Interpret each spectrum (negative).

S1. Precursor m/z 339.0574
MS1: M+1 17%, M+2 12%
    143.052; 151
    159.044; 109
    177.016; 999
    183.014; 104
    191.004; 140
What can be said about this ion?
Formula candidates: C10H10F3N4O6-, score 0.13. It comes off at 15 s. CE 20.

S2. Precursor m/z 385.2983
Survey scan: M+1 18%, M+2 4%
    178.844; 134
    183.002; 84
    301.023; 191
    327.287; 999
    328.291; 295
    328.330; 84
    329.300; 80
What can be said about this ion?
Ion formula probably C22H41O5-. This scan alone may not settle the call. Some main peaks are unassigned, so the spectrum may be mixed. It comes off at 133 s. CE 20.

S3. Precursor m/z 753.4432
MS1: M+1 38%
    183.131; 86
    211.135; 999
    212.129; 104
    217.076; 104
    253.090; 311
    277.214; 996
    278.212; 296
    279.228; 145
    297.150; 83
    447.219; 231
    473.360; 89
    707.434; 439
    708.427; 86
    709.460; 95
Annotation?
Losses from the precursor: CH2O2 to 707.434. Formula candidates: C39H66N2O10P-, score 0.09. It comes off at 140 s. CE 20.

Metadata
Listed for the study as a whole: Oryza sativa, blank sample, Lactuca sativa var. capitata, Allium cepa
Acquired on: Waters Xevo G2 Q-Tof
Run details: growth med: soil (promix and vermiculite); organism: Cichorium endivia; tissue: leaf, stem
Project: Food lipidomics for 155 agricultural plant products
